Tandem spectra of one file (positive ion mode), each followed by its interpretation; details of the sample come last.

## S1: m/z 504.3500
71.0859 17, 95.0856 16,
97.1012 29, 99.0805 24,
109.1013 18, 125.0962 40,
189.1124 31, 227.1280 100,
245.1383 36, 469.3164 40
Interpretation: Tentative composition C26H50NO8+. Retention time: 4.1 min.
Assigned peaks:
- 469.3164 C26H45O7+
- 245.1383 C12H21O5+
- 227.1280 C12H19O4+
- 189.1124 C9H17O4+
- 125.0962 C8H13O+
- 109.1013 C8H13+
- 99.0805 C6H11O+
- 97.1012 C7H13+
- 95.0856 C7H11+
- 71.0859 C5H11+

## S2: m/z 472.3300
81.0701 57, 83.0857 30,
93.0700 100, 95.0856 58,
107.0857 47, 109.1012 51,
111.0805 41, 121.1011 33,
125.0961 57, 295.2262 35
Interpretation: Small ions: 121.1011 C9H13+, 109.1012 C8H13+, 107.0857 C8H11+, 95.0856 C7H11+, 93.0700 C7H9+, 83.0857 C6H11+, 81.0701 C6H9+. No formula scored well. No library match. Retention time: 4.1 min.

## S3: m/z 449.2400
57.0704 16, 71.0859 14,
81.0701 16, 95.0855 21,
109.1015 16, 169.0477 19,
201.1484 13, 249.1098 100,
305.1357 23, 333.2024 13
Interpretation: Small ions: 109.1015 C8H13+, 95.0855 C7H11+, 81.0701 C6H9+, 71.0859 C5H11+, 57.0704 C4H9+. No formula scored well. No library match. Retention time: 4.1 min.

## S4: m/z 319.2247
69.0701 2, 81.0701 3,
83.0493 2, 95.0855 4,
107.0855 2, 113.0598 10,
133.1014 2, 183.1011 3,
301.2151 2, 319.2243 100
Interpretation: Neutral losses: H2O to 301.2151. Tentative formulas, best first: C20H31O3+ 0.81; C18H32NaO3+ 0.09; C15H31N2O5+ 0.09. If C20H31O3+: peaks explained: 301.2151 C20H29O2+, 183.1011 C10H15O3+, 133.1014 C10H13+, 113.0598 C6H9O2+, 107.0855 C8H11+, 95.0855 C7H11+, 83.0493 C5H7O+, 81.0701 C6H9+, 69.0701 C5H9+. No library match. Retention time: 4.1 min.

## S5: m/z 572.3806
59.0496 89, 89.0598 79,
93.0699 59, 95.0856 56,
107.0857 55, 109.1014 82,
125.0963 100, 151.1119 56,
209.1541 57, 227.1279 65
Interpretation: Tentative composition C30H54NO9+. This ion alone may not settle the call. Estimated probability 0.60. Retention time: 4.1 min.
Assigned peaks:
- 227.1279 C12H19O4+
- 209.1541 C13H21O2+
- 151.1119 C10H15O+
- 125.0963 C8H13O+
- 109.1014 C8H13+
- 107.0857 C8H11+
- 95.0856 C7H11+
- 93.0699 C7H9+
- 89.0598 C4H9O2+
- 59.0496 C3H7O+

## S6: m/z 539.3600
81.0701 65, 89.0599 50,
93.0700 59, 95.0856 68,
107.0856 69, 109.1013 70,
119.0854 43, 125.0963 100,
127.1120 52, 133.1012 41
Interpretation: Tentative composition C30H51O8+. Estimated probability 0.88. Retention time: 4.1 min.
Assigned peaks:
- 133.1012 C10H13+
- 127.1120 C8H15O+
- 125.0963 C8H13O+
- 119.0854 C9H11+
- 109.1013 C8H13+
- 107.0856 C8H11+
- 95.0856 C7H11+
- 93.0700 C7H9+
- 81.0701 C6H9+

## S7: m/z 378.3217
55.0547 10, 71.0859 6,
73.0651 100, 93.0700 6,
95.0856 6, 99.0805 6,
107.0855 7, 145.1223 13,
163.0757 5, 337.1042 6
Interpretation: Ion formula C20H44NO5+; adduct and structure open. A better scan would help confirm this. Estimated probability 0.92. Retention time: 4.1 min.
Ranked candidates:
- 1,6,11,16,21-pentaoxacyclopentacosane, C1CCOCCCCOCCCCOCCCCOCCCCOC1 as [M+NH4]+ 0.40
- 4-[4-[4-[4-(4-aminobutoxy)butoxy]butoxy]butoxy]butan-1-ol, NCCCCOCCCCOCCCCOCCCCOCCCCO as [M+H]+ 0.05
- other 0.55
Assigned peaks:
- 145.1223 C8H17O2+
- 107.0855 C8H11+
- 99.0805 C6H11O+
- 95.0856 C7H11+
- 93.0700 C7H9+
- 73.0651 C4H9O+
- 71.0859 C5H11+
- 55.0547 C4H7+

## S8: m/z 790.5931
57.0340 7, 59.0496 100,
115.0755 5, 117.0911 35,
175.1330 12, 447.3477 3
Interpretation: Likely CC(O)COC(C)COC(C)COC(C)COC(C)COC(C)COC(C)COC(C)COC(C)COC(C)COC(C)COC(C)COC(C)CO (C39H80O14, [M+NH4]+). Likely class: Organooxygen compounds. Estimated probability 0.77. Retention time: 4.1 min.
Ranked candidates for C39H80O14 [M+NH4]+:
- CC(O)COC(C)COC(C)COC(C)COC(C)COC(C)COC(C)COC(C)COC(C)COC(C)COC(C)COC(C)COC(C)CO 0.77
- other 0.23
Assigned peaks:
- 175.1330 C9H19O3+
- 117.0911 C6H13O2+
- 115.0755 C6H11O2+
- 59.0496 C3H7O+
- 57.0340 C3H5O+

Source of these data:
Species: Homo sapiens
Instrument: Q Exactive
Study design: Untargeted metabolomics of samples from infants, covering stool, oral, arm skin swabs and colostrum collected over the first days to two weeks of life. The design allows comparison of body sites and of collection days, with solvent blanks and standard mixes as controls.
Extract: ethanol-water (9:1)
Material: oral cavity swab
Method: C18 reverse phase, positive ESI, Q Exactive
Time: day 2
Tags: SEED, untargeted metabolomics, fecal
Repository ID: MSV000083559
